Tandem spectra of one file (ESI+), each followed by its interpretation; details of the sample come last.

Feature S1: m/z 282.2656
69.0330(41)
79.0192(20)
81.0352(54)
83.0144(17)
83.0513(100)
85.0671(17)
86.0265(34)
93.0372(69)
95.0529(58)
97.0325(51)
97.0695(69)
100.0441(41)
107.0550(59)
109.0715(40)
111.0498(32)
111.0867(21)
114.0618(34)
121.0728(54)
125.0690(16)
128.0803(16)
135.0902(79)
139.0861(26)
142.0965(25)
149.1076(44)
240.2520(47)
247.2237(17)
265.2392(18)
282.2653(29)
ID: Mass differences fit NH3 to 265.2392, C2H2O to 240.2520. No confident formula. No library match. Retention 6.7 min.

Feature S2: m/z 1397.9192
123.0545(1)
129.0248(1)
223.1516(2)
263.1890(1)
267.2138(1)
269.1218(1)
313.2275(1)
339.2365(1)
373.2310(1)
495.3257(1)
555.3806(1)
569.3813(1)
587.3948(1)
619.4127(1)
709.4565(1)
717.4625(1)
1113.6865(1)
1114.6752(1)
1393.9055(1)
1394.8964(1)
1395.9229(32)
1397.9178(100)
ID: Composition C77H130NaO20+; not identified further. Another ion of the same compound would help confirm this. Retention 6.7 min.

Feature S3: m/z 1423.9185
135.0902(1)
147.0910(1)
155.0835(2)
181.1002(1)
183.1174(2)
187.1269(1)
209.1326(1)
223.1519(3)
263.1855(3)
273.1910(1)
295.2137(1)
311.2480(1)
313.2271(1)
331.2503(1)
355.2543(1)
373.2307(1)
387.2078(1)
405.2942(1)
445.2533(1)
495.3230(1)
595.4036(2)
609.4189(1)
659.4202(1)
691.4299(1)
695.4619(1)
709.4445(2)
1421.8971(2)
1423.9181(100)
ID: Best ion formula, uncertain: C75H132NaO23+. Another ion of the same compound would help confirm this. Retention 6.7 min.

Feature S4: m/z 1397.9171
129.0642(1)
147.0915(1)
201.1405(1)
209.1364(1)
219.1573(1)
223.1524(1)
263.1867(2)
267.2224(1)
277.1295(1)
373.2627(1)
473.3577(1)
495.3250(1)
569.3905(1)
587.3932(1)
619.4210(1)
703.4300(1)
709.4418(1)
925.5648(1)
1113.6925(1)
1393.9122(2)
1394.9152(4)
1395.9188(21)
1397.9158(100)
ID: Composition C77H130NaO20+; not identified further. Another ion of the same compound would help confirm this. Retention 6.7 min.

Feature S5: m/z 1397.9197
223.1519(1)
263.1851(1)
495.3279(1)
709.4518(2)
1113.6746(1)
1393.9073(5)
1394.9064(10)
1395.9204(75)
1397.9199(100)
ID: Composition C77H130NaO20+; not identified further. Another ion of the same compound would help confirm this. Retention 6.7 min.

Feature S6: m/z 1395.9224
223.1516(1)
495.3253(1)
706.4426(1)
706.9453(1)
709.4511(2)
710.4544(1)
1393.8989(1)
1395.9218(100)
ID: Composition C74H132NaO22+; not identified further. Another ion of the same compound would help confirm this. Retention 6.8 min.

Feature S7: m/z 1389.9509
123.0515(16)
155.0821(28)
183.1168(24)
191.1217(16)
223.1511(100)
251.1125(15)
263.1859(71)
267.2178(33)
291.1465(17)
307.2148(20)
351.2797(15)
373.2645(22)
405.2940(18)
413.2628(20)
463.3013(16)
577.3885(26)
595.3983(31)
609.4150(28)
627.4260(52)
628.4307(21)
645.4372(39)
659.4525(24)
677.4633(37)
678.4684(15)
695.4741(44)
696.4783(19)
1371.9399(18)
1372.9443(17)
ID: Mass differences fit H2O to 1371.9399. Fragments: 263.1859 C13H27O5+, 183.1168 C14H15+. Composition C78H133O20+; not identified further. Some main peaks are unassigned, so the spectrum may be mixed. Retention 6.9 min.

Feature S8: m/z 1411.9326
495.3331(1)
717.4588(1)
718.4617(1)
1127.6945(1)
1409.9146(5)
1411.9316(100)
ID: Best ion formula, uncertain: C78H132NaO20+. Retention 6.9 min.

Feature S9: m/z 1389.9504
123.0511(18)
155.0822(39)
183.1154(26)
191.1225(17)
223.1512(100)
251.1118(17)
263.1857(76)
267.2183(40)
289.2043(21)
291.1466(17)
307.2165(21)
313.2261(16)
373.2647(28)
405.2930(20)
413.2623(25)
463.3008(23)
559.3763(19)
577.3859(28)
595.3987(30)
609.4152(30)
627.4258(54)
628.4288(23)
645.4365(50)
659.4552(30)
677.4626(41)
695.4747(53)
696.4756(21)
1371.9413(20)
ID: Mass differences fit H2O to 1371.9413. Fragments: 1371.9413 C78H131O19+, 263.1857 C13H27O5+, 183.1154 C14H15+. Composition C78H133O20+; not identified further. Some main peaks are unassigned, so the spectrum may be mixed. Retention 6.9 min.

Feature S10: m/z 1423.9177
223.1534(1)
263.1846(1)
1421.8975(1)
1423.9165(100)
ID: Best ion formula, uncertain: C75H132NaO23+. Another ion of the same compound would help confirm this. Retention 6.9 min.

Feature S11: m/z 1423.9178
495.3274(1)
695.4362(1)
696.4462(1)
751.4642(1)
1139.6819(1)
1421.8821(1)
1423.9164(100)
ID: Best ion formula, uncertain: C75H132NaO23+. Another ion of the same compound would help confirm this. Retention 6.9 min.

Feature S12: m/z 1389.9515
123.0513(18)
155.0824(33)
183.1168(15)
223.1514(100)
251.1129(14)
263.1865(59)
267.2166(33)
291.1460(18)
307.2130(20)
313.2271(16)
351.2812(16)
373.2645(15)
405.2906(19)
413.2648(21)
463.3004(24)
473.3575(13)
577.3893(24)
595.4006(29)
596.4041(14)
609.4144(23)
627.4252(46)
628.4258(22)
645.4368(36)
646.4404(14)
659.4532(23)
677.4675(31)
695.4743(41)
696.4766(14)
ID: Main product ions: 413.2648 C26H37O4+, 307.2130 C15H31O6+, 291.1460 C13H23O7+, 263.1865 C13H27O5+, 223.1514 C10H23O5+, 183.1168 C14H15+. Composition C78H133O20+; not identified further. Some main peaks are unassigned, so the spectrum may be mixed. Retention 6.9 min.

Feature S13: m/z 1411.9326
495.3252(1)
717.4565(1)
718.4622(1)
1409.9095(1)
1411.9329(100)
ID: Best ion formula, uncertain: C78H132NaO20+. Retention 7.0 min.

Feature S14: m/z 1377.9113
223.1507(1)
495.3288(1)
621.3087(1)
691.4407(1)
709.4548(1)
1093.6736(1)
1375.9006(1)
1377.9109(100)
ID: Best ion formula, uncertain: C74H130NaO21+. Another ion of the same compound would help confirm this. Retention 7.4 min.

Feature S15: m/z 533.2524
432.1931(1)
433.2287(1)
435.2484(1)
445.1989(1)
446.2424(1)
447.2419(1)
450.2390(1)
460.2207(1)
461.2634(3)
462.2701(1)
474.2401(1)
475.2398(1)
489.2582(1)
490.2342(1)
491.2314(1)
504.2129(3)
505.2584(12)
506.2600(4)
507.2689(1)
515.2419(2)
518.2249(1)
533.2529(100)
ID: Mass differences fit H2O to 515.2419, CO to 505.2584. No confident formula. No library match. Retention 7.4 min.

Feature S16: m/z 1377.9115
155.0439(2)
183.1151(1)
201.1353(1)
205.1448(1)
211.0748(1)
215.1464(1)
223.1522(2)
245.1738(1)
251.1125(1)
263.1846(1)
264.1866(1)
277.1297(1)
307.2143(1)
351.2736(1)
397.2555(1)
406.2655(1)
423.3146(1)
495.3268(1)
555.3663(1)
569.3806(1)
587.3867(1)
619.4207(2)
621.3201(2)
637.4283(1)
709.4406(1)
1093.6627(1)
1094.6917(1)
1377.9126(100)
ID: Best ion formula, uncertain: C74H130NaO21+. Another ion of the same compound would help confirm this. Retention 7.5 min.

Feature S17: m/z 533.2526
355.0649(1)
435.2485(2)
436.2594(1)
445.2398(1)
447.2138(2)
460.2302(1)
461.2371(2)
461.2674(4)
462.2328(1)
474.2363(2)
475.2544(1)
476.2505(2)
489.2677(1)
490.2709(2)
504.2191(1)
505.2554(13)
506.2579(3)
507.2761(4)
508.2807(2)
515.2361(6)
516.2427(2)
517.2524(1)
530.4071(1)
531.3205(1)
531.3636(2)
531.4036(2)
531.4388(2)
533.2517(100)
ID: Mass differences fit H2O to 515.2361, CO to 505.2554. No confident formula. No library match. Retention 7.5 min.

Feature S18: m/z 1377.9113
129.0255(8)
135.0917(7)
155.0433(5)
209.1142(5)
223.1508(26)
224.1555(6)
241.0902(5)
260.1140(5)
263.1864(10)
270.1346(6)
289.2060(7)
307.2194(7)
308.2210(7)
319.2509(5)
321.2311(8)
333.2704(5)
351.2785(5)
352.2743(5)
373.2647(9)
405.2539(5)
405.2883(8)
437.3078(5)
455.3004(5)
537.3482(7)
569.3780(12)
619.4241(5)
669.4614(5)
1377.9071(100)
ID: Best ion formula, uncertain: C74H130NaO21+. Another ion of the same compound would help confirm this. Retention 7.5 min.

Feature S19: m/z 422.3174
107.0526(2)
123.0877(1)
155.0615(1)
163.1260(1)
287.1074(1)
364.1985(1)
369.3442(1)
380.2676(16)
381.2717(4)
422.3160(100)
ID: Mass differences fit C3H6 to 380.2676. Fragment formulas: 380.2676 C24H34N3O+, 155.0615 C10H7N2+. Best ion formula, uncertain: C27H40N3O+. Retention 7.7 min.

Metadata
Sample origin: Cyanobacteria
Mass spectrometer: maXis
Method: C18 reversed phase, ESI, maXis Q-TOF
Dataset: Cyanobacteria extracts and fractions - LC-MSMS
